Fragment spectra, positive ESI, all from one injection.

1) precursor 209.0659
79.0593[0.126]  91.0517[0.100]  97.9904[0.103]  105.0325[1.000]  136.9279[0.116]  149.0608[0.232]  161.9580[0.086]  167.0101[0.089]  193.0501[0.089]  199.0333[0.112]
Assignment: Best ion formula, uncertain: C8H17O2S2+. Retention time: 2.2 min.

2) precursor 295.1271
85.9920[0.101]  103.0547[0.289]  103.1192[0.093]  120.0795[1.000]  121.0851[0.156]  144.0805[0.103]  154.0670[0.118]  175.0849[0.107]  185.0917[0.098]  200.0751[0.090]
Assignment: Likely formula C14H18N2O5 ([M+H]+, ion C14H19N2O5+). Likely class: Carboxylic acids and derivatives. Estimated probability 0.78. Retention time: 3.3 min.
Peak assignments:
  185.0917 C8H13N2O3+
  144.0805 C10H10N+
  120.0795 C8H10N+
  103.0547 C8H7+

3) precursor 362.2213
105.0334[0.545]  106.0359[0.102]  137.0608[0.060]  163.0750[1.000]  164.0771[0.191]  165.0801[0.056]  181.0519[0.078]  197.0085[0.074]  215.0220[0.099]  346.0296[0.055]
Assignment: Ranked ion formulas (unconfirmed): C21H33NO2P+ (score 0.13, explains 36%). Retention time: 3.8 min.

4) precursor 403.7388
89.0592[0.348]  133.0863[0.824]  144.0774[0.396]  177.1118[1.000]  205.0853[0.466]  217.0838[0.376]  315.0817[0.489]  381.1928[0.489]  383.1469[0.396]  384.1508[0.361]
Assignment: Fragments with one fitting formula: 133.0863 C6H13O3+, 89.0592 C4H9O2+. Often a marker: 133.0863 (polyethylene glycol unit), 89.0592 (polyethylene glycol unit); isomers are possible. Retention time: 3.8 min.

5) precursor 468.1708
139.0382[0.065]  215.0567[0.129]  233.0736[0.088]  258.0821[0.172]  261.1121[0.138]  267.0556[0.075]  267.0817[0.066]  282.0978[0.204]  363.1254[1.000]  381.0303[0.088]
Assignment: Unknown. Retention time: 4.1 min.

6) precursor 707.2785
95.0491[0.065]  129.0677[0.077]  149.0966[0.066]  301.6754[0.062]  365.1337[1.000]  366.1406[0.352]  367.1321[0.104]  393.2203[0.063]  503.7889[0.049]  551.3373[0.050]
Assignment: Best ion formula, uncertain: C40H44NaO10+. Another ion of the same compound would help confirm this. Estimated probability 0.75. Retention time: 4.5 min.
Peak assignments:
  393.2203 C29H29O+
  367.1321 C25H19O3+
  366.1406 C29H18+•
  365.1337 C20H22NaO5+
  149.0966 C10H13O+
  95.0491 C6H7O+

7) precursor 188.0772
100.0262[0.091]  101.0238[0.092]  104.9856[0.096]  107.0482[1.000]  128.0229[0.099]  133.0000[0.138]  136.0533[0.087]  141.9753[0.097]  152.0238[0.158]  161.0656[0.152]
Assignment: Mass differences fit HCN to 161.0656. Retention time: 5.3 min.

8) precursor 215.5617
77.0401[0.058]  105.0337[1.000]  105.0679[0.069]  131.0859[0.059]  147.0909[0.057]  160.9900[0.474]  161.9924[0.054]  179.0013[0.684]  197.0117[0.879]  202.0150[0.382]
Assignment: Not annotated. Retention time: 6.4 min.

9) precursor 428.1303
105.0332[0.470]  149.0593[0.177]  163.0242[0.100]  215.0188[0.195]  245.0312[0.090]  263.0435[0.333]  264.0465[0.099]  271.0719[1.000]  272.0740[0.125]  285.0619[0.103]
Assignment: Unknown. Retention time: 6.5 min.

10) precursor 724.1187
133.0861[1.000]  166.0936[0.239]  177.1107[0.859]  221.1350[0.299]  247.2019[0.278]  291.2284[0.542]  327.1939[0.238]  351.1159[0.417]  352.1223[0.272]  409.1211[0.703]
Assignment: Fragments with one fitting formula: 133.0861 C6H13O3+. Often a marker: 133.0861 (polyethylene glycol unit); isomers are possible. Retention time: 6.8 min.

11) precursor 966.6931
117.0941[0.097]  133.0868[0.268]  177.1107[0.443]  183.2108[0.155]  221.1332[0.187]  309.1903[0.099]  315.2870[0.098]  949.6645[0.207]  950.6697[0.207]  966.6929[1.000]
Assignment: Mass differences fit NH3 to 949.6645. Retention time: 7.5 min.

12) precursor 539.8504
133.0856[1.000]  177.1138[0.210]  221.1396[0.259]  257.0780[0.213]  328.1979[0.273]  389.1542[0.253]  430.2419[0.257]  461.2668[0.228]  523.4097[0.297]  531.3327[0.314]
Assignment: Fragments with one fitting formula: 133.0856 C6H13O3+. Often a marker: 133.0856 (polyethylene glycol unit); isomers are possible. Retention time: 8.4 min.

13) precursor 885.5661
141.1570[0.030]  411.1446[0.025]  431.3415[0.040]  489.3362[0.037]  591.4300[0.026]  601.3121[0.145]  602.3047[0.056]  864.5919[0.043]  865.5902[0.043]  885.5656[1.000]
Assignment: Not annotated. Retention time: 8.5 min.

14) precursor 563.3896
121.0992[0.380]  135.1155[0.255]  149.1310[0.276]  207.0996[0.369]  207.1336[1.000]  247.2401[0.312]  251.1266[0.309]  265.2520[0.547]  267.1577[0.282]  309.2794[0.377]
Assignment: Unassigned. Retention time: 9.0 min.

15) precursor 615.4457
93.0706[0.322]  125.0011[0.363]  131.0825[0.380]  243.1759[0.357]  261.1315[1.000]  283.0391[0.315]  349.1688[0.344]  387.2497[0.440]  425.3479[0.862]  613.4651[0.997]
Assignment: No confident match or formula. Retention time: 9.5 min.

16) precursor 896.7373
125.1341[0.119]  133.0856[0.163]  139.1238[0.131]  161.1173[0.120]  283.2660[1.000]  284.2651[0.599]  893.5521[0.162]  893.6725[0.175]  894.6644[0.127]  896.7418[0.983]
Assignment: Fragments with one fitting formula: 161.1173 C8H17O3+, 133.0856 C6H13O3+. Often a marker: 133.0856 (polyethylene glycol unit); isomers are possible. Retention time: 9.6 min.

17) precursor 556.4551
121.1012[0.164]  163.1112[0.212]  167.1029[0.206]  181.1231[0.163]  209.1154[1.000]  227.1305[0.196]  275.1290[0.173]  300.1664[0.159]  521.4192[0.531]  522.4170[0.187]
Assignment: Mass differences fit H2O + NH3 to 521.4192. Fragments with one fitting formula: 121.1012 C9H13+. Retention time: 10.6 min.

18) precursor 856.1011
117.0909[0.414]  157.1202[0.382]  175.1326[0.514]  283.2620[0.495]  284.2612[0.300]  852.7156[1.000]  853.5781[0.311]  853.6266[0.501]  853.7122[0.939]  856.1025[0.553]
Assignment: Fragments with one fitting formula: 117.0909 C6H13O2+. Retention time: 10.7 min.

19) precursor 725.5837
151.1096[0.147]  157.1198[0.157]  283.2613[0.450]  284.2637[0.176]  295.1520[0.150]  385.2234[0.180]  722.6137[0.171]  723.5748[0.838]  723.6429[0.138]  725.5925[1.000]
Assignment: Unassigned. Retention time: 12.0 min.

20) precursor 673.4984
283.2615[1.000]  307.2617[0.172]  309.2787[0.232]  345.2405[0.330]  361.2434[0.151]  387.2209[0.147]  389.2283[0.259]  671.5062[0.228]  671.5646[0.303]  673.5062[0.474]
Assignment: No annotation. Retention time: 12.1 min.

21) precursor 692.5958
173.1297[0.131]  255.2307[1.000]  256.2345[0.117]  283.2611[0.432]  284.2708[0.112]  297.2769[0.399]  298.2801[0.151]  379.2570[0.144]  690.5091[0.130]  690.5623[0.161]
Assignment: Unknown. Retention time: 12.8 min.

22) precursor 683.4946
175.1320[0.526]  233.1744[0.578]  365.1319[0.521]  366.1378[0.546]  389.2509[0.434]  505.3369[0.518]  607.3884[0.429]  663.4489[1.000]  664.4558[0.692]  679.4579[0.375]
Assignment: Unknown. Retention time: 12.8 min.

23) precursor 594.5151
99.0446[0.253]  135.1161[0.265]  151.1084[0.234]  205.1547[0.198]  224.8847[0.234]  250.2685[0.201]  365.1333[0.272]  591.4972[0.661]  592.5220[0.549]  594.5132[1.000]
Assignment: Fragments with one fitting formula: 135.1161 C10H15+, 99.0446 C5H7O2+. Retention time: 13.1 min.

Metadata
Organism or sample type: Homo sapiens
Mass spectrometer: maXis
Study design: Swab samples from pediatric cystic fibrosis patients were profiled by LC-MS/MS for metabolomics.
Clinical group: pediatric cystic fibrosis
Method: maXis LC-MS/MS
Project: Pediatric CF samples
Tags: Cystic fibrosis, pediatric
